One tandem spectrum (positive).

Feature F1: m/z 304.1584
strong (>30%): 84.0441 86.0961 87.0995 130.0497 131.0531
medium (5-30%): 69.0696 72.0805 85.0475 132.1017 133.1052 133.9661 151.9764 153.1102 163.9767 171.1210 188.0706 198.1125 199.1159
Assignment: C13H23N2O6+; most likely C13H22N2O6 as [M+H]+. No structure assigned. The selected precursor is its M+1 isotope peak. Retention time: 3.5 min.

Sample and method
Organism: Amycolatopsis japonicum
Mass spectrometer: Orbitrap ID-X
Preparation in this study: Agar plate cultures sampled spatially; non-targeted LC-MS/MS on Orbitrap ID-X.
This injection: setting: agar plate
Data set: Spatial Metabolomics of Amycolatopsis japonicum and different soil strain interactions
